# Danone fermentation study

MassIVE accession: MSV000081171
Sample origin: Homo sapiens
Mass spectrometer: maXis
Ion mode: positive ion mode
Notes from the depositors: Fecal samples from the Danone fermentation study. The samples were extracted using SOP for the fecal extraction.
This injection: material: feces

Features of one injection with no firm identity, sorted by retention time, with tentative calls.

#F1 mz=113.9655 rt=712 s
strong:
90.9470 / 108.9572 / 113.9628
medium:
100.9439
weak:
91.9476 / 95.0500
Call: Reads as inorganic or metal-containing ion. A better scan would help confirm this.

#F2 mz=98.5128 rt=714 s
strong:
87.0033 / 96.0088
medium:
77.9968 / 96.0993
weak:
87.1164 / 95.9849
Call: No annotation.

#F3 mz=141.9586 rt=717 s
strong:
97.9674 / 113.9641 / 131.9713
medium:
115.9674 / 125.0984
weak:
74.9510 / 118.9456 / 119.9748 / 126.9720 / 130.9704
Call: Reads as inorganic or metal-containing ion.

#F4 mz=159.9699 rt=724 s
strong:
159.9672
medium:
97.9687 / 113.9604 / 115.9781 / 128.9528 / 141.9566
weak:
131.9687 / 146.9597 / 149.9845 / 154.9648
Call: Reads as inorganic or metal-containing ion.

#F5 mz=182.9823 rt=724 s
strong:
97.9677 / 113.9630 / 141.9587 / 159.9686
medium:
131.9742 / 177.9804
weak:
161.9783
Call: Reads as inorganic or metal-containing ion.

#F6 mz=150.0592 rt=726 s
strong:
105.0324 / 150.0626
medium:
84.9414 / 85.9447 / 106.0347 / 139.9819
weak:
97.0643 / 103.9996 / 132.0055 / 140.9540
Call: No confident match or formula.

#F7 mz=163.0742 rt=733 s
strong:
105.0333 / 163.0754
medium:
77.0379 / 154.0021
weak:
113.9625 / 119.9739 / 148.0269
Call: Tentative composition C10H11O2+. A better scan would help confirm this.
Annotated peaks: 77.0379: C6H5+ | 105.0333: C7H5O+ | 163.0754: precursor
Structure candidates for C10H10O2 [M+H]+, most likely first: Benzoylacetone, CC(=O)CC(=O)c1ccccc1 0.13 | 1-hexa-1,3,5-triynoxybutan-2-ol, C#CC#CC#COCC(O)CC 0.13 | 1-(7-methoxycyclohepta-1,3,4,6-tetraen-1-yl)ethanone, COC1=CC=C=CC=C1C(C)=O 0.12 | 3-methyl-2,4-benzodioxepine, CC1OC=c2ccccc2=CO1 0.08 | Allyl benzoate, C=CCOC(=O)c1ccccc1 0.06 | other 0.48

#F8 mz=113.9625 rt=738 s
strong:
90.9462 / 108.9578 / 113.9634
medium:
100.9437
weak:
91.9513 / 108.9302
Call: Reads as inorganic or metal-containing ion.

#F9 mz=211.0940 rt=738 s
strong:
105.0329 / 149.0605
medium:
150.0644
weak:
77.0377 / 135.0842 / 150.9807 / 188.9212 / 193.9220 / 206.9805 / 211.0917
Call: Tentative composition C9H16NaO4+. A better scan would help confirm this.

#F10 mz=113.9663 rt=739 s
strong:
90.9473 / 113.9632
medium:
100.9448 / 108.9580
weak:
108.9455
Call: Reads as inorganic or metal-containing ion. A better scan would help confirm this.

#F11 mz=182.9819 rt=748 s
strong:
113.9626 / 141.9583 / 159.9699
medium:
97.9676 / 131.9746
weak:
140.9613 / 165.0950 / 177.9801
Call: Reads as inorganic or metal-containing ion.

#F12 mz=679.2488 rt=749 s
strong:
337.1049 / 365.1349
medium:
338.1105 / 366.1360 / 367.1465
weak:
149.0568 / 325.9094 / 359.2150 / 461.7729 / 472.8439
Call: Tentative composition C35H35N8O5S+. A better scan would help confirm this.
Structure candidates for C35H34N8O5S [M+H]+, most likely first: [C-]#[N+]C(=Cc1cc2c(s1)-c1ccc(N(C)CCOC(=O)NCc3ccc(COc4nc(N)nc5nc[nH]c45)cc3)cc1C2(C)C)C(=O)OC 0.19 | COC(=O)C(C#N)=Cc1cc2c(s1)-c1ccc(N(C)CCOC(=O)NCc3ccc(COc4nc(N)nc5nc[nH]c45)cc3)cc1C2(C)C 0.09 | other 0.72

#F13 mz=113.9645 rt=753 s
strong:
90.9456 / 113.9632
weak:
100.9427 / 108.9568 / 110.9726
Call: Likely iron adduct ion: FeC2H4NO+. A better scan would help confirm this.

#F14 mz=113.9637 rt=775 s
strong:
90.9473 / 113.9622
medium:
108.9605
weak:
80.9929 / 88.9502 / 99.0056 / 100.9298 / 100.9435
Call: Reads as inorganic or metal-containing ion.

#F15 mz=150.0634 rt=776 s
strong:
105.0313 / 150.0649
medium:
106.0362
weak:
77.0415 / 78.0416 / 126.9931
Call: Tentative composition C5H9N3NaO+.

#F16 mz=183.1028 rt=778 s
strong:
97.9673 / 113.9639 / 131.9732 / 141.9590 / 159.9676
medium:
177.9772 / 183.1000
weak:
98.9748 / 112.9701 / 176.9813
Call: Reads as inorganic or metal-containing ion.

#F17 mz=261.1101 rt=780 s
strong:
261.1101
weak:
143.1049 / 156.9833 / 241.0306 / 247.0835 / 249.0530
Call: Ion formula C13H18NaO4+; adduct and structure open. Another ion of the same compound would help confirm this.

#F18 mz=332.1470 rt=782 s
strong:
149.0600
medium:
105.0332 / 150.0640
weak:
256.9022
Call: Tentatively Diethylene glycol dibenzoate, O=C(OCCOCCOC(=O)c1ccccc1)c1ccccc1 (C18H18O5, [M+NH4]+). A better scan would help confirm this.
Annotated peaks: 105.0332: C7H5O+ | 149.0600: C9H9O2+
Structure candidates for C18H18O5 [M+NH4]+, most likely first: Diethylene glycol dibenzoate, O=C(OCCOCCOC(=O)c1ccccc1)c1ccccc1 0.68 | other 0.32
